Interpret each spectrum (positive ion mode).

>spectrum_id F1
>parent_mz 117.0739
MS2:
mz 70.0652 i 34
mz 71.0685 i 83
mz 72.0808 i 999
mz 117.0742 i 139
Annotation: Tentatively Proline, O=C(O)C1CCCN1 (C5H9NO2, [M+H]+). The selected precursor is its M+1 isotope peak. Estimated probability 0.67.

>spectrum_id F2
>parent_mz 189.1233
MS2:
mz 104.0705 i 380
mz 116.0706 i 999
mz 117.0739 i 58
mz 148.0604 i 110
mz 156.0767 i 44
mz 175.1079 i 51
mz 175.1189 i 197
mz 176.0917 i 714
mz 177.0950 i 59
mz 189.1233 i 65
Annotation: Peaks explained: 175.1079 C7H15N2O3+, 116.0706 C5H10NO2+, 104.0705 C4H10NO2+. Tentative composition C8H17N2O3+. Estimated probability 0.77.

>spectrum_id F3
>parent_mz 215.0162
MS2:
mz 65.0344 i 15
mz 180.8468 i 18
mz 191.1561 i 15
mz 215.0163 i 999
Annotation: Ion formula C6H8NaO7+; adduct and structure open. This scan alone may not settle the call.

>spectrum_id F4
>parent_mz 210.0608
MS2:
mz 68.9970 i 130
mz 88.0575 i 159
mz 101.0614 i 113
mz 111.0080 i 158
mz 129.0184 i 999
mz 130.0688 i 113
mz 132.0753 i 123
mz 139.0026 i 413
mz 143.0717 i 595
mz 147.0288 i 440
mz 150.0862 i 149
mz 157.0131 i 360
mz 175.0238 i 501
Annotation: Losses from the precursor: H2O + NH3 to 175.0238. [M+NH4]+ of C6H8O7, probably Citric acid, O=C(O)CC(O)(CC(=O)O)C(=O)O. Estimated probability 0.77.
Structure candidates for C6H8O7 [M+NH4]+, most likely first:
0.77 Citric acid, O=C(O)CC(O)(CC(=O)O)C(=O)O
0.03 Isocitric acid, O=C(O)CC(C(=O)O)C(O)C(=O)O
0.20 none of these

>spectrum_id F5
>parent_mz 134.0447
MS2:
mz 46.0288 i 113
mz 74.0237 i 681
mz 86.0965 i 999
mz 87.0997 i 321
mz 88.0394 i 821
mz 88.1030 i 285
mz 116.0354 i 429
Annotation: Losses from the precursor: H2O to 116.0354, CH2O2 to 88.0394, C2H4O2 to 74.0237. Best structure, with high confidence: Aspartic acid, NC(CC(=O)O)C(=O)O (C4H7NO4, [M+H]+).

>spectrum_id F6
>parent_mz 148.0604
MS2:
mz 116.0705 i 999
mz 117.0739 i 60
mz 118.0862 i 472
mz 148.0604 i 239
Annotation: Ion formula C5H10NO4+; adduct and structure open.

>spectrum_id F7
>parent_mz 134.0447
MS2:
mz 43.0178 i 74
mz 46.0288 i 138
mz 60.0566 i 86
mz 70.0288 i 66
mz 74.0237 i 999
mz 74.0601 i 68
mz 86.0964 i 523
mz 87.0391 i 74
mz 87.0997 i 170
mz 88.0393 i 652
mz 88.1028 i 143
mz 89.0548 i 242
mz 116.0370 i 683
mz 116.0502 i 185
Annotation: Losses from the precursor: CH2O2 to 88.0393, C2H4O2 to 74.0237. Peaks explained: 88.0393 C3H6NO2+, 74.0237 C2H4NO2+, 70.0288 C3H4NO+, 46.0288 CH4NO+, 43.0178 C2H3O+. Best structure, with high confidence: Aspartic acid, NC(CC(=O)O)C(=O)O (C4H7NO4, [M+H]+).

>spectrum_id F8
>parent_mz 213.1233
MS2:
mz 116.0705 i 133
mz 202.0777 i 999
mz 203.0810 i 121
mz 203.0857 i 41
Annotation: Ion formula C10H17N2O3+; adduct and structure open. This scan alone may not settle the call. Much of the strong signal is not assigned to this ion.

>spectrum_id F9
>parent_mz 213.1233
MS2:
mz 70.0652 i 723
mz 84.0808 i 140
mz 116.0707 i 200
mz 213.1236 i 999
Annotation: Losses from the precursor: C5H7NO3 to 84.0808. Fragments: 116.0707 C5H10NO2+, 84.0808 C5H10N+, 70.0652 C4H8N+. Likely Pro-Pro, O=C(O)C1CCCN1C(=O)C1CCCN1 or a close isomer (C10H16N2O3, [M+H]+). Likely class: Carboxylic acids and derivatives. Estimated probability 0.77.
Structure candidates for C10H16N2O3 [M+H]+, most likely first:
0.77 Pro-Pro, O=C(O)C1CCCN1C(=O)C1CCCN1
0.23 none of these

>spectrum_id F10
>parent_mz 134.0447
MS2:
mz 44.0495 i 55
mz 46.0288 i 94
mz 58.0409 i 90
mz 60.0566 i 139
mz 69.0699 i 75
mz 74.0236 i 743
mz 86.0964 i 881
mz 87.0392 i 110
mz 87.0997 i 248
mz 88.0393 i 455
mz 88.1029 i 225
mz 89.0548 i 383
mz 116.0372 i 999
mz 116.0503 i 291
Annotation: Losses from the precursor: CH2O2 to 88.0393, C2H4O2 to 74.0236. Best structure, with high confidence: Aspartic acid, NC(CC(=O)O)C(=O)O (C4H7NO4, [M+H]+).

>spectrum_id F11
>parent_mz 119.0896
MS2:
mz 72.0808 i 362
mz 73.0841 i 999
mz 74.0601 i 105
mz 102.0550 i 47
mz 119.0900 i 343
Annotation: Losses from the precursor: CH2O2 to 73.0841. Ion formula C5H12NO2+; adduct and structure open. The selected precursor is its M+1 isotope peak.

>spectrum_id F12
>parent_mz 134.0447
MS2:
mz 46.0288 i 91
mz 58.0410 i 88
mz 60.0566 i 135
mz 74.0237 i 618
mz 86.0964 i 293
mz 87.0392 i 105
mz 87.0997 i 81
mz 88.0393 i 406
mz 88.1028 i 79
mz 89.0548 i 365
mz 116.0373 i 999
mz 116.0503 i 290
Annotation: Losses from the precursor: CH2O2 to 88.0393, C2H4O2 to 74.0237. Best structure, with high confidence: Aspartic acid, NC(CC(=O)O)C(=O)O (C4H7NO4, [M+H]+).

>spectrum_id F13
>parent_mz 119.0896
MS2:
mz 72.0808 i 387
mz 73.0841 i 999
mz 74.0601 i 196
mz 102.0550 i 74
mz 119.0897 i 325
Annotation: Losses from the precursor: CH2O2 to 73.0841. Ion formula C5H12NO2+; adduct and structure open. The selected precursor is its M+1 isotope peak.

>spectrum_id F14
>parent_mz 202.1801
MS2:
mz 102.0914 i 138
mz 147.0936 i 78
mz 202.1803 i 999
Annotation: Tentatively 4-Hydroxy-1-(2-hydroxyethyl)-2,2,6,6-tetramethylpiperidine, CC1(C)CC(O)CC(C)(C)N1CCO (C11H23NO2, [M+H]+). This scan alone may not settle the call. Estimated probability 0.65.
Structure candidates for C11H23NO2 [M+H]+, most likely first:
0.65 4-Hydroxy-1-(2-hydroxyethyl)-2,2,6,6-tetramethylpiperidine, CC1(C)CC(O)CC(C)(C)N1CCO
0.35 none of these

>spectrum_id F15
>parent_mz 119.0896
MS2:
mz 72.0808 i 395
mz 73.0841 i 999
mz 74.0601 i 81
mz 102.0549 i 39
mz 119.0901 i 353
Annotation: Losses from the precursor: CH2O2 to 73.0841. Ion formula C5H12NO2+; adduct and structure open. The selected precursor is its M+1 isotope peak.

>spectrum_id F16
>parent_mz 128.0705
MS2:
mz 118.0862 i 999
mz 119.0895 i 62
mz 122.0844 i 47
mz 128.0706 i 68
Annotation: Tentative composition C6H10NO2+. Much of the strong signal is not assigned to this ion.

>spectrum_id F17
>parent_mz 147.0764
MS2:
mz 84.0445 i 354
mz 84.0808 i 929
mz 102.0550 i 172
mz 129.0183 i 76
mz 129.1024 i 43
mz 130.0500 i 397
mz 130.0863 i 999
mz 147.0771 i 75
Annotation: Losses from the precursor: NH3 to 130.0500, CH3NO to 102.0550. Ion formula C5H11N2O3+; adduct and structure open.

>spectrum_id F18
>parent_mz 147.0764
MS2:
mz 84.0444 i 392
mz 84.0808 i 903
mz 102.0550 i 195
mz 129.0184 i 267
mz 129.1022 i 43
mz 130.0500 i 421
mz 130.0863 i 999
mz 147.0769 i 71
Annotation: Losses from the precursor: NH3 to 130.0500, CH3NO to 102.0550. Ion formula C5H11N2O3+; adduct and structure open.

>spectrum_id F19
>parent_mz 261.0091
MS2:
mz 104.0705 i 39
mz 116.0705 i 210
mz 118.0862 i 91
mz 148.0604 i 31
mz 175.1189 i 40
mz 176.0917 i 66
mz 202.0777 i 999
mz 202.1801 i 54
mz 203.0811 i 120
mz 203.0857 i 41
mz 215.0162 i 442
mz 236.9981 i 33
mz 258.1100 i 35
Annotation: No annotation.

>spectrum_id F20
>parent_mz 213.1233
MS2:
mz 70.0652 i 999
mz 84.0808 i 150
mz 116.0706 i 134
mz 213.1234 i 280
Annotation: Losses from the precursor: C5H7NO3 to 84.0808. Assigned ions: 116.0706 C5H10NO2+, 84.0808 C5H10N+, 70.0652 C4H8N+. Likely Pro-Pro, O=C(O)C1CCCN1C(=O)C1CCCN1 or a close isomer (C10H16N2O3, [M+H]+). Estimated probability 0.77.
Structure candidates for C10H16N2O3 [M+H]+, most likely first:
0.77 Pro-Pro, O=C(O)C1CCCN1C(=O)C1CCCN1
0.23 none of these

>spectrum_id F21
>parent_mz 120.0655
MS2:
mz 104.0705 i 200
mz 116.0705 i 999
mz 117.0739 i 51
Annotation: Tentative composition C4H10NO3+. Much of the strong signal is not assigned to this ion.

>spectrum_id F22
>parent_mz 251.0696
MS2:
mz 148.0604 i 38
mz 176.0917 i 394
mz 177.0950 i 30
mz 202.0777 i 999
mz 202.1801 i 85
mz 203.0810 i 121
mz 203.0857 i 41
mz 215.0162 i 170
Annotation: Tentative composition C8H15N2O5S+. This scan alone may not settle the call.

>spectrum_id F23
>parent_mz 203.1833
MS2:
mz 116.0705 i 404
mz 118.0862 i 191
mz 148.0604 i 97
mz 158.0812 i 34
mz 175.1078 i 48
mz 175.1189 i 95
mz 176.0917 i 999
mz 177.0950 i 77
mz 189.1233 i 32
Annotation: Ion formula C11H24NO2+; adduct and structure open. The selected precursor is its M+1 isotope peak.

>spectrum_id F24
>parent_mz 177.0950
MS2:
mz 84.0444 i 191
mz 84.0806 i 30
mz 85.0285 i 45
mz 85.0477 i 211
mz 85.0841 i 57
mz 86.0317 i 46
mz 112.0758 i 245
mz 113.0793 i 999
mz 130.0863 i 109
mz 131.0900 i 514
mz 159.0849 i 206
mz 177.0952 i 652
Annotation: Losses from the precursor: H2O to 159.0849, CH2O2 to 131.0900, CH2O2 + H2O to 113.0793. Ion formula C7H14NO4+; adduct and structure open. The selected precursor is its M+1 isotope peak.

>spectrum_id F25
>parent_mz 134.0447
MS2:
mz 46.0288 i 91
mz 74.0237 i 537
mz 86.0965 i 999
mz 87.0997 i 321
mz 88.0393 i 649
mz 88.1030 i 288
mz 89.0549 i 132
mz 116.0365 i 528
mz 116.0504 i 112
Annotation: Losses from the precursor: CH2O2 to 88.0393, C2H4O2 to 74.0237. Peaks explained: 88.0393 C3H6NO2+, 74.0237 C2H4NO2+, 46.0288 CH4NO+. Best structure, with high confidence: Aspartic acid, NC(CC(=O)O)C(=O)O (C4H7NO4, [M+H]+).

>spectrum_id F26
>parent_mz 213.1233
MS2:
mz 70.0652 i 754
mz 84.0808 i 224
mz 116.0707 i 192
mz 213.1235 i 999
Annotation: Losses from the precursor: C5H7NO3 to 84.0808. Likely Pro-Pro, O=C(O)C1CCCN1C(=O)C1CCCN1 or a close isomer (C10H16N2O3, [M+H]+). Estimated probability 0.77.
Structure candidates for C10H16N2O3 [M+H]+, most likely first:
0.77 Pro-Pro, O=C(O)C1CCCN1C(=O)C1CCCN1
0.23 none of these

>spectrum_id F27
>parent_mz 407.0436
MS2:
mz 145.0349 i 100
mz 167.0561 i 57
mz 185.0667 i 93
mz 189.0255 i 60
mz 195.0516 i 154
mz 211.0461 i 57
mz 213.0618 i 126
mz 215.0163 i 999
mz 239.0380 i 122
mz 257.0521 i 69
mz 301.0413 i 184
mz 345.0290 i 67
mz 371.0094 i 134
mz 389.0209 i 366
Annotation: Tentatively Citric acid, O=C(O)CC(O)(CC(=O)O)C(=O)O (C6H8O7, [2M+Na]+). Another ion of the same compound would help confirm this. Estimated probability 0.58.

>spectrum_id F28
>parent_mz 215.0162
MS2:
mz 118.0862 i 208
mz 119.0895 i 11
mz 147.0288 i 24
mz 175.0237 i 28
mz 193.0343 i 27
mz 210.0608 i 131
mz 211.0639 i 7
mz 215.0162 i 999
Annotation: Ion formula C6H8NaO7+; adduct and structure open. Another ion of the same compound would help confirm this.

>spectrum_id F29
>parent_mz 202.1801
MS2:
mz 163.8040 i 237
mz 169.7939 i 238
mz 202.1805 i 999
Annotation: Ion formula C11H24NO2+; adduct and structure open. This scan alone may not settle the call.
